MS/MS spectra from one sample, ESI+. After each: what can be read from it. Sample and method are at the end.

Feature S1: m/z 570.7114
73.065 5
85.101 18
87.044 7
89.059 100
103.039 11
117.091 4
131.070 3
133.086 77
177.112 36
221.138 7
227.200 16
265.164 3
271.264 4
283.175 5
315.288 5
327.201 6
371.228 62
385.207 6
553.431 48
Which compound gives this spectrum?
Small ions: 103.039 C4H7O3+, 89.059 C4H9O2+, 87.044 C4H7O2+, 85.101 C6H13+. Commonly read as 89.059 (polyethylene glycol unit), though other structures fit. RT = 4.5 min Collision energy 35.

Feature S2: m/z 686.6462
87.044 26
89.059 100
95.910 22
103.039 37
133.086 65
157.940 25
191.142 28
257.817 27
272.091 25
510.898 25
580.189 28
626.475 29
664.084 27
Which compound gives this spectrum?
Small ions: 103.039 C4H7O3+, 89.059 C4H9O2+, 87.044 C4H7O2+. Commonly read as 89.059 (polyethylene glycol unit), though other structures fit. The spectrum may be mixed. RT = 3.6 min Collision energy 35.

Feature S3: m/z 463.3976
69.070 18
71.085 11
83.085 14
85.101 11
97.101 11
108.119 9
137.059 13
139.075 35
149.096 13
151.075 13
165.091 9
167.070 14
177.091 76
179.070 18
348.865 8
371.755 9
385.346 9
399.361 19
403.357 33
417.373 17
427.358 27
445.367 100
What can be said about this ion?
Tentative composition C29H52NO3+. The selected precursor is its M+1 isotope peak. (p = 0.83) The spectrum may be mixed. RT = 3.3 min Collision energy 35.

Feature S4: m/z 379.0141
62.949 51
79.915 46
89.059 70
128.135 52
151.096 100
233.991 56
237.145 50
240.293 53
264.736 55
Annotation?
Likely inorganic or metal-containing ion. A better scan would help confirm this. (p = 0.78). RT = 4.5 min Collision energy 35.

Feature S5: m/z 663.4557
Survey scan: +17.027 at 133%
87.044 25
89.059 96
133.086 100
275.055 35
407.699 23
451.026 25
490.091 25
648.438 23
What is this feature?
Small ions: 89.059 C4H9O2+, 87.044 C4H7O2+. Commonly read as 89.059 (polyethylene glycol unit), though other structures fit. RT = 3.5 min Collision energy 35.

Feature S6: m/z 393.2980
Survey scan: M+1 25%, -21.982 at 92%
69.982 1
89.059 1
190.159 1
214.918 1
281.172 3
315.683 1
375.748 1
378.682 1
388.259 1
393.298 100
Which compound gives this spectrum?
Ion formula C22H42NaO4+; adduct and structure open. Another ion of the same compound would help confirm this. RT = 3.8 min Collision energy 35.

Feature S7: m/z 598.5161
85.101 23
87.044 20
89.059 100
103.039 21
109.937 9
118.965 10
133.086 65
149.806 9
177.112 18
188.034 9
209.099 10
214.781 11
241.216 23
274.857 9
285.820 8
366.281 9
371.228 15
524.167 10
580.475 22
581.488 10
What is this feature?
Tentative composition C32H70NO8+. The selected precursor is its M+2 isotope peak. (p = 0.79) The spectrum may be mixed. RT = 4.2 min Collision energy 35.

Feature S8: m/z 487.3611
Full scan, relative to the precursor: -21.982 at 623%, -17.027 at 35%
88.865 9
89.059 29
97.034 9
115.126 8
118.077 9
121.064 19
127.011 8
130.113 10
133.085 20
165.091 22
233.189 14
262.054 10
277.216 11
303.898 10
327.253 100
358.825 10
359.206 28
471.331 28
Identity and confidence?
Small ions: 121.064 C8H9O+, 89.059 C4H9O2+. Commonly read as 89.059 (polyethylene glycol unit), though other structures fit. RT = 4.3 min Collision energy 35.

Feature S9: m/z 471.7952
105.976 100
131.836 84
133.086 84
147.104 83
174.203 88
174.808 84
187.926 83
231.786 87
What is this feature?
Likely inorganic or metal-containing ion. (p = 0.65). RT = 4.5 min Collision energy 35.

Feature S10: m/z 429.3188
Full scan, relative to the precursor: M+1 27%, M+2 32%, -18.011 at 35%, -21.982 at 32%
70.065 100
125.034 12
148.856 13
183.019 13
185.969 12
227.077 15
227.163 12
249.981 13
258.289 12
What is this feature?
Small ions: 125.034 C5H5N2O2+, 70.065 C4H8N+. Commonly read as 70.065 (proline immonium), though other structures fit. RT = 3.3 min Collision energy 35.

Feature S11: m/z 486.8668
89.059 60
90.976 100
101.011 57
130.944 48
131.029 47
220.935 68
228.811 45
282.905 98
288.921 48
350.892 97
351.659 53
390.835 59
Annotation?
Likely inorganic or metal-containing ion. (p = 0.65) The spectrum may be mixed. RT = 4.5 min Collision energy 35.

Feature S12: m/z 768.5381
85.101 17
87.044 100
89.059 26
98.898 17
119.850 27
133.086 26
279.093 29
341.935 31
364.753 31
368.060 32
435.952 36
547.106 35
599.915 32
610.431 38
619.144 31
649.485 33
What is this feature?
Small ions: 89.059 C4H9O2+, 87.044 C4H7O2+, 85.101 C6H13+. Commonly read as 89.059 (polyethylene glycol unit), though other structures fit. RT = 3.0 min Collision energy 35.

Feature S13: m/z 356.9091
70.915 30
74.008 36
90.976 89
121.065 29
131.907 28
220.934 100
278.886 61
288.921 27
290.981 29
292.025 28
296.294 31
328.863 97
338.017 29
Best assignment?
Likely inorganic or metal-containing ion. (p = 0.65) The spectrum may be mixed. RT = 4.3 min Collision energy 35.

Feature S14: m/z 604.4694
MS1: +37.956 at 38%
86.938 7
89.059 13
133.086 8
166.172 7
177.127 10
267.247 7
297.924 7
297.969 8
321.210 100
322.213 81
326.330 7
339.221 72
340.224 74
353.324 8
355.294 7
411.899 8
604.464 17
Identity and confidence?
Small ions: 89.059 C4H9O2+. RT = 3.9 min Collision energy 35.

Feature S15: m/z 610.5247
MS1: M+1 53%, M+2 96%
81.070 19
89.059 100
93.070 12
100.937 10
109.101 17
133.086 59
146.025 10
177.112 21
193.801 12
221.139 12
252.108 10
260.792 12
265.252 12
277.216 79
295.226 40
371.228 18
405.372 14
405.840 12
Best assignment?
Small ions: 109.101 C8H13+, 93.070 C7H9+, 89.059 C4H9O2+, 81.070 C6H9+. Commonly read as 89.059 (polyethylene glycol unit), though other structures fit. RT = 4.1 min Collision energy 35.

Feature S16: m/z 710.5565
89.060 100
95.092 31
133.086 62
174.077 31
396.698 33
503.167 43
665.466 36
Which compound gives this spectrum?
Tentative composition C41H76NO8+. RT = 3.5 min Collision energy 35.

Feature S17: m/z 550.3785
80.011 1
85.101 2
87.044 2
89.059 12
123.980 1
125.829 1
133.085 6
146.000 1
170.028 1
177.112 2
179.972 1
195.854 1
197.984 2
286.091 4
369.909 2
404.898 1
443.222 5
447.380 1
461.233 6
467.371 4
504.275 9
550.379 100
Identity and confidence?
Tentative composition C30H54NaO7+. The selected precursor is its M+1 isotope peak. The spectrum may be mixed. RT = 3.2 min Collision energy 35.

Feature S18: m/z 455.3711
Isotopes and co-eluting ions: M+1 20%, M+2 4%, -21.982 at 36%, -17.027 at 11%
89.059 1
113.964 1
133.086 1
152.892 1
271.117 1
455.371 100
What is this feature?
Tentative composition C25H52NaO5+. Another ion of the same compound would help confirm this. (p = 0.70). RT = 4.0 min Collision energy 35.

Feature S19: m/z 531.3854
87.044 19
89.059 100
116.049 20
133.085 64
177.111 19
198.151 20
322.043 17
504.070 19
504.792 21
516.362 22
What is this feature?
Small ions: 116.049 C8H6N+, 89.059 C4H9O2+, 87.044 C4H7O2+. Commonly read as 89.059 (polyethylene glycol unit), though other structures fit. RT = 4.0 min Collision energy 35.

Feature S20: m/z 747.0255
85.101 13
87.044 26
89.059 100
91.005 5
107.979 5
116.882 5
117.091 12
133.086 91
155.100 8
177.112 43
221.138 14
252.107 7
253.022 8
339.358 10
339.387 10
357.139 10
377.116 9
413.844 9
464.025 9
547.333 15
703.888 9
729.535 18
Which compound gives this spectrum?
Small ions: 117.091 C6H13O2+, 89.059 C4H9O2+, 87.044 C4H7O2+, 85.101 C6H13+. Commonly read as 89.059 (polyethylene glycol unit), though other structures fit. The spectrum may be mixed. RT = 3.0 min Collision energy 35.

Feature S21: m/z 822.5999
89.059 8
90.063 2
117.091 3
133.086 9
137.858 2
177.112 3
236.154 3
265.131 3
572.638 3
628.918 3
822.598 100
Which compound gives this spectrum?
Tentative composition C47H85NO8P+. The spectrum may be mixed. RT = 3.7 min Collision energy 35.
Fragment ions: m/z 117.091 C6H13O2+; m/z 265.131 C14H19NO4+•; m/z 822.598 precursor

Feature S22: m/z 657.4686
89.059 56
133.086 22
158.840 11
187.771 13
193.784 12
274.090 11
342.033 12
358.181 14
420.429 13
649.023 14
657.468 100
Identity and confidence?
Small ions: 89.059 C4H9O2+. Commonly read as 89.059 (polyethylene glycol unit), though other structures fit. The spectrum may be mixed. RT = 3.3 min Collision energy 35.

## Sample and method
Organism or sample type: Homo sapiens
Instrument: Obitrap ID-X Tribrid
Clinical group: deceased body donor
Method: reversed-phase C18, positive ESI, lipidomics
Time: 2-10 days (fresh, pre-placement)
Material: tibial bone
Decomposition stage: Fresh
Project: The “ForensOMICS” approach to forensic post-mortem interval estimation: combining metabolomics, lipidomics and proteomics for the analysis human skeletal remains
